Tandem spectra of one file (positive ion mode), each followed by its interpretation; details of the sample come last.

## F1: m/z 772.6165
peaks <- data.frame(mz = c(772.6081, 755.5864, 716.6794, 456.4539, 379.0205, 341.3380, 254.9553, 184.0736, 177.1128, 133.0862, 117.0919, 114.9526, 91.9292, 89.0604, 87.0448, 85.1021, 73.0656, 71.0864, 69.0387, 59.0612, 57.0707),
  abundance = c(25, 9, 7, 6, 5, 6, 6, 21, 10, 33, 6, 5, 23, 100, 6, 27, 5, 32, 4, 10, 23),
  ann = c(NA, "C40H83O12+", NA, NA, NA, NA, NA, NA, "C8H17O4+", "C6H13O3+", "C6H13O2+", NA, NA, "C4H9O2+", "C4H7O2+", "C6H13+", "C4H9O+", "C5H11+", NA, NA, "C4H9+"))
What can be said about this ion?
Tentatively CCCCCCCCCCCCCCCCCCOCCOCCOCCOCCOCCOCCOCCOCCOCCOCCOCCO or a related isomer (C40H82O12, [M+NH4]+). Class: Organooxygen compounds. (p = 0.55). It comes off at 7.2 min.
Ranked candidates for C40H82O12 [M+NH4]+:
- CCCCCCCCCCCCCCCCCCOCCOCCOCCOCCOCCOCCOCCOCCOCCOCCOCCO (0.55)
- not listed (0.45)

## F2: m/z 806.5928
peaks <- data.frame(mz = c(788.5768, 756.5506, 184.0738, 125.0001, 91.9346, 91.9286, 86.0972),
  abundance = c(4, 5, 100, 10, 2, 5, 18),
  ann = c(NA, NA, NA, "C2H6O4P+", NA, NA, "C5H12N+"))
What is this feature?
A weak lead: PC 35:1;O2, C43H84NO10P, [M+H]+. (p = 0.57). It comes off at 7.2 min.

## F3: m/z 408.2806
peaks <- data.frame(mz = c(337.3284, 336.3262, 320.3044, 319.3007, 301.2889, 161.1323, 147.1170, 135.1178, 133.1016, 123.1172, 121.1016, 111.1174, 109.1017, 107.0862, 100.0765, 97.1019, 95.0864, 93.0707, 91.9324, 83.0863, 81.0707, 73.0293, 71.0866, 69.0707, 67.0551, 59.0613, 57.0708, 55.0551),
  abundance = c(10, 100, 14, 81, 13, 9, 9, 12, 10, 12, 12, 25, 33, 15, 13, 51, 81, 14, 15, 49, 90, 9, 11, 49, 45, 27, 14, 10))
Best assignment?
By mass alone: 135.1178 C10H15+, 133.1016 C10H13+, 123.1172 C9H15+, 121.1016 C9H13+, 111.1174 C8H15+, 109.1017 C8H13+, 107.0862 C8H11+, 97.1019 C7H13+, 95.0864 C7H11+, 93.0707 C7H9+, 83.0863 C6H11+, 81.0707 C6H9+, 73.0293 C3H5O2+, 71.0866 C5H11+, 69.0707 C5H9+, 67.0551 C5H7+, 59.0613 C2H7N2+, 57.0708 C4H9+, 55.0551 C4H7+. Formula: undetermined. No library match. It comes off at 7.2 min.

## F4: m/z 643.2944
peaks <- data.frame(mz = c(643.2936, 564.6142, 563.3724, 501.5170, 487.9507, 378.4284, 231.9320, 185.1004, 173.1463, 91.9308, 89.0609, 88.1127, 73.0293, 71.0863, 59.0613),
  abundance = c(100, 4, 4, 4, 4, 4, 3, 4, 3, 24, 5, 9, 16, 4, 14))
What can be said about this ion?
Tentative composition C33H50NaO7P2+. This ion alone may not settle the call. It comes off at 7.1 min.

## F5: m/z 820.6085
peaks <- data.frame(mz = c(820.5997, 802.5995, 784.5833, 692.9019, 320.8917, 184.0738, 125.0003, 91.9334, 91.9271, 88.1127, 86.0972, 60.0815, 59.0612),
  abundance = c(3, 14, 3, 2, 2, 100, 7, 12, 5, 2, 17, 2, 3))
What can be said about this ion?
Mass differences fit H2O to 802.5995. By mass alone: 86.0972 C5H12N+. Formula: undetermined. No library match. It comes off at 7.0 min.

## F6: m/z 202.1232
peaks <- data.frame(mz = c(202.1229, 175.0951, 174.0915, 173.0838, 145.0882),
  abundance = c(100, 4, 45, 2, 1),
  ann = c("C13H16NO+ (precursor)", NA, "C11H12NO+", NA, NA))
Annotation?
[M+H]+ of C13H15NO; best candidate, uncertain: 6-ethoxy-2,4-dimethylquinoline, CCOc1ccc2nc(C)cc(C)c2c1. (p = 0.66). It comes off at 7.3 min.
Ranked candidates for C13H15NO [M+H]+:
- 6-ethoxy-2,4-dimethylquinoline, CCOc1ccc2nc(C)cc(C)c2c1 (0.66)
- not listed (0.34)

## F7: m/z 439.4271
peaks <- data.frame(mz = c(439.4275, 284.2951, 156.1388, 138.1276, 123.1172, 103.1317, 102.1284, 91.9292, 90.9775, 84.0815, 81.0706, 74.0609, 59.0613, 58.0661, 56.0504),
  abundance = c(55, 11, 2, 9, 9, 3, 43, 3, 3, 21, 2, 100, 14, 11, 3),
  ann = c("C27H55N2O2+ (precursor)", "C18H38NO+", NA, "C9H16N+", "C9H15+", NA, "C6H16N+", NA, NA, "C5H10N+", NA, "C3H8NO+", "C2H7N2+", "C3H8N+", NA))
Best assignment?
Tentatively CCCCCCCCCCCCCCCCCC(=O)NC1CC(C)(C)N(O)C(C)(C)C1 or a related isomer (C27H54N2O2, [M+H]+). (p = 0.57). It comes off at 7.2 min.
Ranked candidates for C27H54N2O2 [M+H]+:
- CCCCCCCCCCCCCCCCCC(=O)NC1CC(C)(C)N(O)C(C)(C)C1 (0.57)
- not listed (0.43)

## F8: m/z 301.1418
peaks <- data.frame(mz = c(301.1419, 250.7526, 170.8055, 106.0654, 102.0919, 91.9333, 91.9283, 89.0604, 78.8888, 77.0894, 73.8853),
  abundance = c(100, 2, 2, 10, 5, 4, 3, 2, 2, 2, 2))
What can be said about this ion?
By mass alone: 106.0654 C7H8N+, 89.0604 C4H9O2+. Often a marker: 89.0604 (polyethylene glycol unit); isomers are possible. Formula: undetermined. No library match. It comes off at 7.3 min.

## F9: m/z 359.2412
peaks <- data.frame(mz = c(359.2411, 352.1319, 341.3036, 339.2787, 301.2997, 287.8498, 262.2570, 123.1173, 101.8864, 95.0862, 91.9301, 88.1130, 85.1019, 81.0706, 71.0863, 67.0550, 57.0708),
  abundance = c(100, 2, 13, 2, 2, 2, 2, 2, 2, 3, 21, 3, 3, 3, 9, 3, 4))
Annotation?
The ion is C17H36NaO6+. This ion alone may not settle the call. It comes off at 7.2 min.

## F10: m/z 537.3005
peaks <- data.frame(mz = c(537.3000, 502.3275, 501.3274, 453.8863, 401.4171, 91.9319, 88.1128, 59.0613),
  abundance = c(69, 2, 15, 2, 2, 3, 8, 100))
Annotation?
Mass differences fit HCl to 501.3274. By mass alone: 88.1128 C5H14N+, 59.0613 C2H7N2+. Formula: undetermined. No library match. It comes off at 7.0 min.

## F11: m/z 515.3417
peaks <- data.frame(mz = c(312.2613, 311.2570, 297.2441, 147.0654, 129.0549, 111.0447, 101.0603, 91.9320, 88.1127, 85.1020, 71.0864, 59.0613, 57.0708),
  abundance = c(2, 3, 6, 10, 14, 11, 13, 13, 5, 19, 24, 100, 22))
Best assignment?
By mass alone: 88.1127 C5H14N+, 85.1020 C6H13+, 71.0864 C5H11+, 59.0613 C2H7N2+, 57.0708 C4H9+. Formula: undetermined. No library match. It comes off at 7.2 min.

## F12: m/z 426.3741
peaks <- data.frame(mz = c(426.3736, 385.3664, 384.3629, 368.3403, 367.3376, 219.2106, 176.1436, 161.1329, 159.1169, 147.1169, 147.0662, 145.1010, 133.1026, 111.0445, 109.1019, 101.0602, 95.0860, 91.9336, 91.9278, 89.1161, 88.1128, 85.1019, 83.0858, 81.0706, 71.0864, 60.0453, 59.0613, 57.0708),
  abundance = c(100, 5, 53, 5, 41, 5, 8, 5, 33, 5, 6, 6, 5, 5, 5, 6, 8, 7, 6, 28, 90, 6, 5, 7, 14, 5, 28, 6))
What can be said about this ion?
Tentative formulas, best first: C29H48NO+ (score 0.80, explains 70%). Top candidate: [M+H]+ of C29H47NO. If C29H48NO+: main product ions: 384.3629 C27H46N+, 367.3376 C27H43+, 219.2106 C16H27+, 176.1436 C12H18N+, 161.1329 C12H17+, 159.1169 C12H15+, 147.1169 C11H15+, 145.1010 C11H13+, 133.1026 C10H13+, 109.1019 C8H13+, 95.0860 C7H11+, 88.1128 C5H14N+, 85.1019 C6H13+, 83.0858 C6H11+, 81.0706 C6H9+, 71.0864 C5H11+, 60.0453 C2H6NO+, 57.0708 C4H9+. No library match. It comes off at 7.2 min.

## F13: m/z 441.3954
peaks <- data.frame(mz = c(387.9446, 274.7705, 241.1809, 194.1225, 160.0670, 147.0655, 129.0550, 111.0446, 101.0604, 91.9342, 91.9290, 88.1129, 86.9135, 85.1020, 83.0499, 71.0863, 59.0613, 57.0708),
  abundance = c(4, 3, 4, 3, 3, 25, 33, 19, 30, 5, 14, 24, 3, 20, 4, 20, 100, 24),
  ann = c(NA, NA, NA, NA, NA, "C6H11O4+", "C6H9O3+", "C6H7O2+", "C5H9O2+", NA, NA, NA, NA, "C6H13+", "C5H7O+", "C5H11+", NA, "C4H9+"))
Best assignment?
Likely formula C27H52O4 ([M+H]+, ion C27H53O4+). Class: Fatty Acyls. (p = 0.90). It comes off at 7.1 min.
Ranked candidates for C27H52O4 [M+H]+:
- CCCCCCCCCCCCCOC(=O)CCCCC(=O)OCCCCCCCC (in silico) (0.14)
- not listed (0.86)

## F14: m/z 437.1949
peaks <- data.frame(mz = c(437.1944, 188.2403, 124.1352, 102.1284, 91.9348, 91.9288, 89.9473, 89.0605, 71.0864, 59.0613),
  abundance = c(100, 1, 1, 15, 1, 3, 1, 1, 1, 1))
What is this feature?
By mass alone: 102.1284 C6H16N+, 89.0605 C4H9O2+, 59.0613 C2H7N2+. Formula: undetermined. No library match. It comes off at 7.1 min.

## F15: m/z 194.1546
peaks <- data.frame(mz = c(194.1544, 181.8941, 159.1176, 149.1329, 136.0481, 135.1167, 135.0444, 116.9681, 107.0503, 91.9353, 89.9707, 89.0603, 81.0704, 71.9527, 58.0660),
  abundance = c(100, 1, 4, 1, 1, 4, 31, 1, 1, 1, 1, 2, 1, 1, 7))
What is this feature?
Tentative composition C12H20NO+. The call may need more than this one scan. It comes off at 7.3 min.

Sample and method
Organism: Homo sapiens
Mass spectrometer: Q-Exactive
Preparation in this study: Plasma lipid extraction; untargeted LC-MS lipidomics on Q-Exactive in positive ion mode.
Method: positive mode LC-MS, Q-Exactive
Material: plasma
Clinical group: early-stage lung cancer
Dataset: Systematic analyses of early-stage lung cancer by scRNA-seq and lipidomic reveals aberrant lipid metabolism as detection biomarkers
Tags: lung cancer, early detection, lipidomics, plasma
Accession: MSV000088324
